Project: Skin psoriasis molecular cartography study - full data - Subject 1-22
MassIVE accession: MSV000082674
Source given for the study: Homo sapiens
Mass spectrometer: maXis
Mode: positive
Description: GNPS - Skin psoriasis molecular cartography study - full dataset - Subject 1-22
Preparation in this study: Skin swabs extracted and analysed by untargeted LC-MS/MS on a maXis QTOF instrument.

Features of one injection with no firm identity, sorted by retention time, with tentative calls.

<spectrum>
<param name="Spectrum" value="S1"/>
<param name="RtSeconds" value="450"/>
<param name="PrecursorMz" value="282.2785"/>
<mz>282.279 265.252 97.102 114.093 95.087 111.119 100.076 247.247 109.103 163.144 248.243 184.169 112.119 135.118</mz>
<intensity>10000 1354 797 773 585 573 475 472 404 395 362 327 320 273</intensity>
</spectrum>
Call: Composition C18H36NO+; not identified further.

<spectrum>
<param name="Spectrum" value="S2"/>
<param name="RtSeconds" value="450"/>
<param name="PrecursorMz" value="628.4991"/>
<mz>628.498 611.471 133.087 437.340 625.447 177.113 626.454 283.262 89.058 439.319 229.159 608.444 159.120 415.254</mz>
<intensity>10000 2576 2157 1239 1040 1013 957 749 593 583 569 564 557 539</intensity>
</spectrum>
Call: C32H70NO10+; most likely C32H66O10 as [M+NH4]+. No structure assigned.

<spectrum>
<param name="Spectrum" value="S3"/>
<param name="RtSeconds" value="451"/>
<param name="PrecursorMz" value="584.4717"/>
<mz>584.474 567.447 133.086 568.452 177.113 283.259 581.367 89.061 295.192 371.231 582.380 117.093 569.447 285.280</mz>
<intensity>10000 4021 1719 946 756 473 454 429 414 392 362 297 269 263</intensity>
<assignment>"precursor" "C30H63O9+ (loss of NH3)" "C6H13O3+" "" "C8H17O4+" "" "" "C4H9O2+" "C17H27O4+" "" "" "" "" "C18H37O2+"</assignment>
</spectrum>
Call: C30H66NO9+; most likely C30H62O9 as [M+NH4]+. No structure assigned. Class: Organooxygen compounds. Estimated probability 0.90.
Candidates for C30H62O9 [M+NH4]+, with the chance of each: CCCCCCCCCCCCCCOCCOCCOCCOCCOCCOCCOCCOCCO: 0.51 | other: 0.49

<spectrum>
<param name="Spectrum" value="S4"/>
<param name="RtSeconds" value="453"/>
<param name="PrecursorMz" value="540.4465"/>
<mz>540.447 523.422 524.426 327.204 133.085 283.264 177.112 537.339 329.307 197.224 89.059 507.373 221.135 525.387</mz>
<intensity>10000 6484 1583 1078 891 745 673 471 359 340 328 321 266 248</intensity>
<assignment>"precursor" "C28H59O8+ (loss of NH3)" "" "" "" "C18H35O2+" "" "" "" "" "" "" "" ""</assignment>
</spectrum>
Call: Best ion formula, uncertain: C28H62NO8+. This ion alone may not settle the call. Estimated probability 0.77.

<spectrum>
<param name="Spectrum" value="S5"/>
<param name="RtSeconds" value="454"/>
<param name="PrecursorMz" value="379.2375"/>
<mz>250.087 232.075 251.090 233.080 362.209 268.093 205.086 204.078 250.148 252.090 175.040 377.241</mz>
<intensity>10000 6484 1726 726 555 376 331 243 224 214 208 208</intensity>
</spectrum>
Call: Ranked ion formulas (unconfirmed): C24H31N2O2+, score 0.68. The first would be C24H30N2O2 as [M+H]+. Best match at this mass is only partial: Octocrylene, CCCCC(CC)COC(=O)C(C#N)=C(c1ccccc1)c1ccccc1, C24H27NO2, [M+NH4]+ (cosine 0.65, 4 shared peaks).

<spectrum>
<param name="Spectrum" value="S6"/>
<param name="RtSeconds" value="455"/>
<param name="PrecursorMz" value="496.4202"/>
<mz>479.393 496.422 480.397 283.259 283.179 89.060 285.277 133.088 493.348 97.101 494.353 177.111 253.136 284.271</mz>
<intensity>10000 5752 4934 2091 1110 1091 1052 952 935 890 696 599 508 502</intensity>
<assignment>"C26H55O7+ (loss of NH3)" "precursor" "" "" "" "" "" "" "" "C7H13+" "" "" "" ""</assignment>
</spectrum>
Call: [M+NH4]+ of C26H54O7; a weak lead is 3,6,9,12,15,18-Hexaoxadotriacontan-1-ol, CCCCCCCCCCCCCCOCCOCCOCCOCCOCCOCCO or something close to it. Class: Organooxygen compounds. A better scan would help confirm this. Estimated probability 0.61.
Candidates for C26H54O7 [M+NH4]+, with the chance of each: 3,6,9,12,15,18-Hexaoxadotriacontan-1-ol, CCCCCCCCCCCCCCOCCOCCOCCOCCOCCOCCO: 0.61 | other: 0.39

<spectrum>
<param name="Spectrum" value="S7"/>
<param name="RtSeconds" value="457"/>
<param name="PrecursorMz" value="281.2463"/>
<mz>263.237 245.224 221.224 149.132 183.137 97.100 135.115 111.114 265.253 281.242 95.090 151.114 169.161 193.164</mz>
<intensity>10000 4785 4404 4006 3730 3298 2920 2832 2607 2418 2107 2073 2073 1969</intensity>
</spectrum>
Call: Best ion formula, uncertain: C18H33O2+. Much of the strong signal is not assigned to this ion.

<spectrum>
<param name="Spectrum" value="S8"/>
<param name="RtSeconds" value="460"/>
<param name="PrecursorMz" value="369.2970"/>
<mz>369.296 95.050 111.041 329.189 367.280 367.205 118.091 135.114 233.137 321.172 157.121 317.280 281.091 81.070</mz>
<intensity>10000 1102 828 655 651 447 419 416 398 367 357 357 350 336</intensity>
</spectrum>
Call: Composition C20H42NaO4+; not identified further. This ion alone may not settle the call.

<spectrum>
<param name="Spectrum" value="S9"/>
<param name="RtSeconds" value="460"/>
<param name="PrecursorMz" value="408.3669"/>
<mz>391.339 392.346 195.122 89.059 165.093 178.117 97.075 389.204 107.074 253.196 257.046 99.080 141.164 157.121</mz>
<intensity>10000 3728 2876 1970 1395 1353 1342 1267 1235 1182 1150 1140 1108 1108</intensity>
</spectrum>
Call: Best ion formula, uncertain: C22H50NO5+. A better scan would help confirm this.

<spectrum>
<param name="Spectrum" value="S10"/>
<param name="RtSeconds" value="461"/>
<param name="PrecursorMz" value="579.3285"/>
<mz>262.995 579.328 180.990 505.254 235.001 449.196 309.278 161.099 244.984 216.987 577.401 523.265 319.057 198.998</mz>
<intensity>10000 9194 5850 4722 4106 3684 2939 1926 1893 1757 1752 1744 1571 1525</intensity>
<assignment>"C8H8O8P+" "precursor" "C4H6O6P+" "" "C7H8O7P+" "C20H34O9P+" "" "" "C8H6O7P+" "" "" "C24H44O10P+ (loss of C4H8)" "" ""</assignment>
</spectrum>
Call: Best ion formula, uncertain: C28H52O10P+. Estimated probability 0.67.

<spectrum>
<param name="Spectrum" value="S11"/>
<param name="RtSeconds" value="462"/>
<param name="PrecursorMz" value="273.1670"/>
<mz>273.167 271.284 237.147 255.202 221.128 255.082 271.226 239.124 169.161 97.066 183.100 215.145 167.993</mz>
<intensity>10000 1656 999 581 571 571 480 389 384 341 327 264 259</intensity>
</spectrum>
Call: Losses from the precursor: 2 H2O to 237.147.

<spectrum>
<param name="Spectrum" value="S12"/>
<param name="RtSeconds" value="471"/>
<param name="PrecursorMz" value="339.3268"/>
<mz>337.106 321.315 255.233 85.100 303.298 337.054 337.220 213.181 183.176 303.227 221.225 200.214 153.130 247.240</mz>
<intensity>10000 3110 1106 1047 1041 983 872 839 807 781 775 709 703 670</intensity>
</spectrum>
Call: Best ion formula, uncertain: C22H43O2+. A better scan would help confirm this.

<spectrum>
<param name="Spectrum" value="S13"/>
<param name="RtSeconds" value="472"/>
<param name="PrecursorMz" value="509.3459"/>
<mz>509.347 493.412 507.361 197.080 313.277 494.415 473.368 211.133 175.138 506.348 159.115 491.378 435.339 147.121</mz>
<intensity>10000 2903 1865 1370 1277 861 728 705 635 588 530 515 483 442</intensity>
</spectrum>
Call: Best ion formula, uncertain: C27H50NaO7+. This ion alone may not settle the call.

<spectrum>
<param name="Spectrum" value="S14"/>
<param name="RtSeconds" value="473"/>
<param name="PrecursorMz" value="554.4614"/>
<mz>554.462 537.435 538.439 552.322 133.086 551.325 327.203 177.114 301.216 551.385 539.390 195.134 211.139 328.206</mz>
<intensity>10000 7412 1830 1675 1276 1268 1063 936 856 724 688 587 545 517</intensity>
<assignment>"precursor" "C29H61O8+ (loss of NH3)" "" "" "" "" "C14H31O8+" "" "C20H29O2+" "" "" "" "" ""</assignment>
</spectrum>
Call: [M+NH4]+ of C29H60O8; a weak lead is CCCCCCCCCCCCCCCOCCOCCOCCOCCOCCOCCOCCO or something close to it. Class: Organooxygen compounds. A better scan would help confirm this. Estimated probability 0.60.
Candidates for C29H60O8 [M+NH4]+, with the chance of each: CCCCCCCCCCCCCCCOCCOCCOCCOCCOCCOCCOCCO: 0.60 | other: 0.40

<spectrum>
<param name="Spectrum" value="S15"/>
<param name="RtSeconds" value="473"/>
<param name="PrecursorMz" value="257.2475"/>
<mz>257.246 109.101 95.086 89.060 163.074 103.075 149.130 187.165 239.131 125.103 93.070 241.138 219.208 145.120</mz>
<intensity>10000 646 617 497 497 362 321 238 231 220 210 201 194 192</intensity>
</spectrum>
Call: Ranked ion formulas (unconfirmed): C16H33O2+, score 0.75. The first would be C16H32O2 as [M+H]+. If C16H33O2+: peaks explained: 109.101 C8H13+, 103.075 C5H11O2+, 95.086 C7H11+, 93.070 C7H9+.

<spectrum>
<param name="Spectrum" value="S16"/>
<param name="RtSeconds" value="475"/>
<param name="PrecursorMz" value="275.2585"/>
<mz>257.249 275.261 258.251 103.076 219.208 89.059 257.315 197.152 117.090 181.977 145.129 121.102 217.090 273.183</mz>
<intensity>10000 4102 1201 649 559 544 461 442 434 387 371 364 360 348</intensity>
<assignment>"C16H33O2+ (loss of H2O)" "precursor" "" "C5H11O2+" "" "" "" "" "C6H13O2+" "" "" "" "" ""</assignment>
</spectrum>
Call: C16H35O3+; most likely C16H34O3 as [M+H]+. No structure assigned. A better scan would help confirm this. Estimated probability 0.79.

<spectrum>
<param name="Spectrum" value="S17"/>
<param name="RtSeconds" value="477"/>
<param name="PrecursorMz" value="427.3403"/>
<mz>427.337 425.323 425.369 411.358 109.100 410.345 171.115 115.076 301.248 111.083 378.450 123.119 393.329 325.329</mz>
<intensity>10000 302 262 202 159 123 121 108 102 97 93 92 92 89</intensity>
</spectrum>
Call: Best ion formula, uncertain: C23H48NaO5+. This ion alone may not settle the call.

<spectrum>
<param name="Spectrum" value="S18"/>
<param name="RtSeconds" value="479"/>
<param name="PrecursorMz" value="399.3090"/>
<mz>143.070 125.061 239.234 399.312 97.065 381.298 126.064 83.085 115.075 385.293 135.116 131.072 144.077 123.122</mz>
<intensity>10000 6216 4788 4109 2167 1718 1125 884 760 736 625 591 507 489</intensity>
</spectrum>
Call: Best ion formula, uncertain: C23H43O5+. A better scan would help confirm this.

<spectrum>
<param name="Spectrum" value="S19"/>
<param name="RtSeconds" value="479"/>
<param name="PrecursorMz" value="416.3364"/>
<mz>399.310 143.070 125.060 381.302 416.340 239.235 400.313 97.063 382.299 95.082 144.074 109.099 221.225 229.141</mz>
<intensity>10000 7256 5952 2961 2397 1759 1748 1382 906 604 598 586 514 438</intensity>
<assignment>"C23H43O5+ (loss of NH3)" "C7H11O3+" "C7H9O2+" "C23H41O4+ (loss of H2O + NH3)" "precursor" "" "" "" "" "" "" "" "" ""</assignment>
</spectrum>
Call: Best ion formula, uncertain: C23H46NO5+. A better scan would help confirm this. Estimated probability 0.81.

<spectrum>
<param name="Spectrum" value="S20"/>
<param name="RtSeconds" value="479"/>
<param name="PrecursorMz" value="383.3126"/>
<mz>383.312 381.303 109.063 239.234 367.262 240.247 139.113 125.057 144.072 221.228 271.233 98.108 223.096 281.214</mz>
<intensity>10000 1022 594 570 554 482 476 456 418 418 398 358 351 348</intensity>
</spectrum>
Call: Best ion formula, uncertain: C21H44NaO4+. This ion alone may not settle the call.

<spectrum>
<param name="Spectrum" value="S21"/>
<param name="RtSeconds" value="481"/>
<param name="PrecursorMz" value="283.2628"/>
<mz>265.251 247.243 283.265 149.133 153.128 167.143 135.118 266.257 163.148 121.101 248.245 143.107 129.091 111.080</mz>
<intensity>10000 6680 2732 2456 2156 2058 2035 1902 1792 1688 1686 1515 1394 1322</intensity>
<assignment>"" "C18H31+ (loss of 2 H2O)" "precursor" "C11H17+" "C10H17O+" "C11H19O+" "" "" "" "C9H13+" "" "C8H15O2+" "C7H13O2+" "C7H11O+"</assignment>
</spectrum>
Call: Composition C18H35O2+; not identified further. Estimated probability 1.00.

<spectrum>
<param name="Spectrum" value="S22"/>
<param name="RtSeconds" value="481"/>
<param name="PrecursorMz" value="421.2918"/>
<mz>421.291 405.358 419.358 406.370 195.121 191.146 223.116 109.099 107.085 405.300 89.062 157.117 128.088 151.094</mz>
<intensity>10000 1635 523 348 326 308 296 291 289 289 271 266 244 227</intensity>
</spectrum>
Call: Composition C23H42NaO5+; not identified further. This ion alone may not settle the call.

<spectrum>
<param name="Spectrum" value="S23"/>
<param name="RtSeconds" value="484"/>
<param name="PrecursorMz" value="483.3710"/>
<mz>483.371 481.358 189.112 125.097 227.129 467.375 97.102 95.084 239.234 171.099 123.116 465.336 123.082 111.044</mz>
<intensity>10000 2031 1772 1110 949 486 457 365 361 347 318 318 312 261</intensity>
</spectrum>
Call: Low-mass fragments fit 111.044 C6H7O2+, 97.102 C7H13+.

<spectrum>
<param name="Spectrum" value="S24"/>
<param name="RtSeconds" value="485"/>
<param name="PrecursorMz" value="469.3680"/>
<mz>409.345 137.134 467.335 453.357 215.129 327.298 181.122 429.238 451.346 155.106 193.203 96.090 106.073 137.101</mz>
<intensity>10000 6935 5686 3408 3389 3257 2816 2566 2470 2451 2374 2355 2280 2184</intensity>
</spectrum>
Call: Best ion formula, uncertain: C31H49O3+. A better scan would help confirm this. Much of the strong signal is not assigned to this ion.

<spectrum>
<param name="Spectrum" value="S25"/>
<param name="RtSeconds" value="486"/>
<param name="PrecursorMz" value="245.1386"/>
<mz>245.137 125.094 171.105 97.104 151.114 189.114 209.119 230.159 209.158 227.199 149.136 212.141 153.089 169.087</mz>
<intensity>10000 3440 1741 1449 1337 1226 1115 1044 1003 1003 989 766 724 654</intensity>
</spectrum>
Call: Losses from the precursor: 2 H2O to 209.119. Low-mass fragments fit 169.087 C9H13O3+.

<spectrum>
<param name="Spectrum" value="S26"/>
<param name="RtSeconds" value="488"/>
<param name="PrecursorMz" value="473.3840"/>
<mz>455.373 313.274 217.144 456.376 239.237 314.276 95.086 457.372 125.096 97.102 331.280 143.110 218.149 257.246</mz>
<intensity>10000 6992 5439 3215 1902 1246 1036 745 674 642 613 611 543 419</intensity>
<assignment>"C27H51O5+ (loss of H2O)" "C19H37O3+" "C11H21O4+" "" "C16H31O+" "" "C7H11+" "" "C8H13O+" "" "" "" "" ""</assignment>
</spectrum>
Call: Best ion formula, uncertain: C27H53O6+.

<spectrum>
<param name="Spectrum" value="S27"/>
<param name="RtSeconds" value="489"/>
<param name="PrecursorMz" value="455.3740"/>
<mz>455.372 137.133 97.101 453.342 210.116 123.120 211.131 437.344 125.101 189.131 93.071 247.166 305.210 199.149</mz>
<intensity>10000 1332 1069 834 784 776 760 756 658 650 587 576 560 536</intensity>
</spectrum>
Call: Best ion formula, uncertain: C27H51O5+. This ion alone may not settle the call.

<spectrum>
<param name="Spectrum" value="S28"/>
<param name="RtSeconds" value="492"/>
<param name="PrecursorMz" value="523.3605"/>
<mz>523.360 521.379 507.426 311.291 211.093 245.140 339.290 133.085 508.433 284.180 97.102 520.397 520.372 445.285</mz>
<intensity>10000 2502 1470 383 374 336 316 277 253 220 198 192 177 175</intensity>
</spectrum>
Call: Composition C28H52NaO7+; not identified further. A better scan would help confirm this.

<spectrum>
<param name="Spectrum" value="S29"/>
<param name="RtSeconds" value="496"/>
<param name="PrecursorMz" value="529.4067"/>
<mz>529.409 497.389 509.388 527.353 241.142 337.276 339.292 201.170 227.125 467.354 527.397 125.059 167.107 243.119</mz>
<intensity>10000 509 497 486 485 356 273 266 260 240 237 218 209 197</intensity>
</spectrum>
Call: Best ion formula, uncertain: C28H58NaO7+. This ion alone may not settle the call.
